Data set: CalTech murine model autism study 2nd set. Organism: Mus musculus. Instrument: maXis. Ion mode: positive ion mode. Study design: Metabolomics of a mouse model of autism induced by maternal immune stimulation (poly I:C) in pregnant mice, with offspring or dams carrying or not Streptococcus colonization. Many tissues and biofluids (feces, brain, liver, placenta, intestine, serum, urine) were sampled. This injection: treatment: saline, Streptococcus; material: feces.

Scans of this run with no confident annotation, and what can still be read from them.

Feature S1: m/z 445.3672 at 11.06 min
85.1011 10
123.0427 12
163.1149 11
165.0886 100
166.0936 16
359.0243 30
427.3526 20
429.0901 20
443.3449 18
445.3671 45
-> Ion formula C29H49O3+; adduct and structure open. Much of the strong signal is not assigned to this ion.

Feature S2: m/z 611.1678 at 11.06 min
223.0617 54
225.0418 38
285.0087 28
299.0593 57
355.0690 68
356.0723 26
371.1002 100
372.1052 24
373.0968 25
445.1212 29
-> Likely siloxane background ion. Confidence 0.95.

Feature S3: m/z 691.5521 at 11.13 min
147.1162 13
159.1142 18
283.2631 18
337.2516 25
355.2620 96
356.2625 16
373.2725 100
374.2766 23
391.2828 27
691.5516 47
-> Ion formula probably C42H75O7+. This scan alone may not settle the call. Confidence 0.77.
Peak formulas, by exact mass: 691.5516 C42H75O7+ (precursor) | 391.2828 C24H39O4+ | 373.2725 C24H37O3+ | 355.2620 C24H35O2+ | 337.2516 C24H33O+ | 283.2631 C18H35O2+ | 147.1162 C11H15+

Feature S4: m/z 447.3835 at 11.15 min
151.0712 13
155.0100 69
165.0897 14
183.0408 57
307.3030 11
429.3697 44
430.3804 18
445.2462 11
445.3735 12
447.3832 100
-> C29H51O3+; most likely C29H50O3 as [M+H]+. No structure assigned.

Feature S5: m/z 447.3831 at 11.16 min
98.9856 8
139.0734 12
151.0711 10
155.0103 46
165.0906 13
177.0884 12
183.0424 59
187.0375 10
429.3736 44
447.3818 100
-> Ion formula probably C29H51O3+.

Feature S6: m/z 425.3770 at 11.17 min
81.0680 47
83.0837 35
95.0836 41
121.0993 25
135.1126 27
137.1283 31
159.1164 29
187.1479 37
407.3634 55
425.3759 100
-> Ion formula C30H49O+; adduct and structure open. Much of the strong signal is not assigned to this ion.

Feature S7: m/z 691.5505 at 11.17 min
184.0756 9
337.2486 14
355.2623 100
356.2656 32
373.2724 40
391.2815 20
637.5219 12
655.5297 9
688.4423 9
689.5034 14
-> Ion formula probably C42H75O7+. This scan alone may not settle the call. Confidence 0.81.
Peak formulas, by exact mass: 391.2815 C24H39O4+ | 373.2724 C24H37O3+ | 355.2623 C24H35O2+

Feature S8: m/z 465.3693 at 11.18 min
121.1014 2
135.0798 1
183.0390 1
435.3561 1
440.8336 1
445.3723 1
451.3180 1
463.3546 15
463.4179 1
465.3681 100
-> Ion formula probably C30H50NaO2+. This scan alone may not settle the call.

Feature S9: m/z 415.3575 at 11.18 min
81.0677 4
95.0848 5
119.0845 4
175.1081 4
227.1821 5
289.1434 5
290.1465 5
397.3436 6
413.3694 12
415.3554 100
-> Ion formula probably C28H47O2+. This scan alone may not settle the call.

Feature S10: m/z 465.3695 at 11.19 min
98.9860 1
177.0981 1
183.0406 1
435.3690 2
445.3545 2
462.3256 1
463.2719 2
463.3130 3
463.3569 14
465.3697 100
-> Ion formula probably C30H50NaO2+. This scan alone may not settle the call.

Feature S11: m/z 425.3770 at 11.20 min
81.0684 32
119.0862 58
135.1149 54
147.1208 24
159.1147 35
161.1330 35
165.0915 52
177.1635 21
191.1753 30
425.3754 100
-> Ion formula C30H49O+; adduct and structure open. Much of the strong signal is not assigned to this ion.

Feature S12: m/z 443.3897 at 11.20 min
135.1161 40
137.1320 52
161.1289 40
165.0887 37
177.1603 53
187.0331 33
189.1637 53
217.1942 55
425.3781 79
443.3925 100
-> Precursor loses H2O to 425.3781. Low-mass fragments fit 137.1320 C10H17+, 135.1161 C10H15+. No confident formula. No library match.

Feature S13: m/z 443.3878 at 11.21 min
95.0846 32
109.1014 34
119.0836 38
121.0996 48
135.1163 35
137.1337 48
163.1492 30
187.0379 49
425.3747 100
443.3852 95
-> Ion formula C30H51O2+; adduct and structure open.

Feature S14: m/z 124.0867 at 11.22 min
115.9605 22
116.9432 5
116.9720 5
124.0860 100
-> Ion formula probably C6H10N3+.

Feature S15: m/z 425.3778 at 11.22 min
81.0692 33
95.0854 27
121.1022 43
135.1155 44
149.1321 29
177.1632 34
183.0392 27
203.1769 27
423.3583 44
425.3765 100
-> Ion formula C30H49O+; adduct and structure open.

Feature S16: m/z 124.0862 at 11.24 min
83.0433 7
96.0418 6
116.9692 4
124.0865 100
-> Ion formula probably C6H10N3+. This scan alone may not settle the call.

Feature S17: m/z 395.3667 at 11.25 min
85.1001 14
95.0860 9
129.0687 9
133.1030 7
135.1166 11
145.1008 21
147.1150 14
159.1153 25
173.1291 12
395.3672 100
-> Ion formula probably C29H47+.

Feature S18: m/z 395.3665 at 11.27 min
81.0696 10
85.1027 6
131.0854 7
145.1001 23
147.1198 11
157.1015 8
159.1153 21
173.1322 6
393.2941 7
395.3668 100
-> Ion formula C29H47+; adduct and structure open. This scan alone may not settle the call.

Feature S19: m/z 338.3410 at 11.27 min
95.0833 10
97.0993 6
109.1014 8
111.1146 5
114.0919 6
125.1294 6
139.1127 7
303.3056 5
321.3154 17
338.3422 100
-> Low-mass fragments fit 109.1014 C8H13+. No confident formula. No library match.

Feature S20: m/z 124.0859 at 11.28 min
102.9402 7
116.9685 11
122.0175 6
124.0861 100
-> Likely inorganic or metal-containing ion. This scan alone may not settle the call. Confidence 0.75.

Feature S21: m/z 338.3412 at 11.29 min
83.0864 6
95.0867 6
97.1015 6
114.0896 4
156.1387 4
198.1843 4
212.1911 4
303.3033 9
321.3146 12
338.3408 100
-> C22H44NO+; most likely C22H43NO as [M+H]+. No structure assigned.

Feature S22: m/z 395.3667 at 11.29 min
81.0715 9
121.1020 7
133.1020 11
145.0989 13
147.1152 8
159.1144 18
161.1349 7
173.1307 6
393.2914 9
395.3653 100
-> Ion formula probably C29H47+.

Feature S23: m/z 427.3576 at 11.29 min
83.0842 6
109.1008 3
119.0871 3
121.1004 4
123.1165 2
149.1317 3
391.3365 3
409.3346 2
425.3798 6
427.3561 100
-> Ion formula C29H47O2+; adduct and structure open. This scan alone may not settle the call.

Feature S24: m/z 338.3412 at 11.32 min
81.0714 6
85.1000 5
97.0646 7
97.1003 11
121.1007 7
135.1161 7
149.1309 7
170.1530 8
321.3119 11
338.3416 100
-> Ion formula C22H44NO+; adduct and structure open.

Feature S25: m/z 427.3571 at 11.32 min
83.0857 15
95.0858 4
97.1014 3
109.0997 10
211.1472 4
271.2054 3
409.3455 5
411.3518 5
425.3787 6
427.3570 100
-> Ion formula probably C29H47O2+.

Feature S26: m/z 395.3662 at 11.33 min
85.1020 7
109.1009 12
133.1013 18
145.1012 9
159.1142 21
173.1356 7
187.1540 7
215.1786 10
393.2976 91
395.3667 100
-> Ion formula probably C29H47+. This scan alone may not settle the call.

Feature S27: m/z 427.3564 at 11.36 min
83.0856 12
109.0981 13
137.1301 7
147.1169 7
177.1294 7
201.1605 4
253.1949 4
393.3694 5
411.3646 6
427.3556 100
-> Ion formula probably C29H47O2+.

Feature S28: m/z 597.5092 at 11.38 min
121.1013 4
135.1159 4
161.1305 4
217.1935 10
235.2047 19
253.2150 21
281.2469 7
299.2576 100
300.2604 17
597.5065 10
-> Ion formula probably C36H69O6+. Confidence 0.81.
Peak formulas, by exact mass: 597.5065 C36H69O6+ (precursor) | 299.2576 C18H35O3+ | 281.2469 C18H33O2+ | 253.2150 C16H29O2+ | 235.2047 C16H27O+ | 217.1935 C16H25+ | 121.1013 C9H13+

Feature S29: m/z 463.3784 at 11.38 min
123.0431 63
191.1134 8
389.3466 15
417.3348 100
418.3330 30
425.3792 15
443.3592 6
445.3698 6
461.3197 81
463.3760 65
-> Ion formula probably C29H51O4+. This scan alone may not settle the call. Confidence 0.66.
Peak formulas, by exact mass: 463.3760 C29H51O4+ (precursor) | 417.3348 C27H45O3+ loss of C2H6O | 123.0431 C7H7O2+

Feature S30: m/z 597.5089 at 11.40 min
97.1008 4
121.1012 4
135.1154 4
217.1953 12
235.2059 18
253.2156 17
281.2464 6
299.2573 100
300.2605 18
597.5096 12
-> Ion formula probably C36H69O6+. Confidence 0.81.
Peak formulas, by exact mass: 597.5096 C36H69O6+ (precursor) | 299.2573 C18H35O3+ | 281.2464 C18H33O2+ | 253.2156 C16H29O2+

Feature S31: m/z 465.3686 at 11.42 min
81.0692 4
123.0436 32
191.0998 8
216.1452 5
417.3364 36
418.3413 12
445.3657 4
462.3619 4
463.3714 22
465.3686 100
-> Low-mass fragments fit 123.0436 C7H7O2+, 81.0692 C6H9+. No confident formula. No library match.

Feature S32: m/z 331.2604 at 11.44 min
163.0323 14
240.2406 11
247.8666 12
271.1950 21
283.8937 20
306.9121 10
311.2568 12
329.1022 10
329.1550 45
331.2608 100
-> Ion formula C20H36NaO2+; adduct and structure open. Another ion of the same compound would help confirm this.

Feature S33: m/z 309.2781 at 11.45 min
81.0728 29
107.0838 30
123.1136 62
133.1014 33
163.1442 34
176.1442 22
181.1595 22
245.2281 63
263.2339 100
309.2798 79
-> No confident formula. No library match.

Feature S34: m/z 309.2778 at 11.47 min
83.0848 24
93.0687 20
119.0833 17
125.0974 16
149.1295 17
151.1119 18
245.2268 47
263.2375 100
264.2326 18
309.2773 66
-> Ion formula C20H37O2+; adduct and structure open.
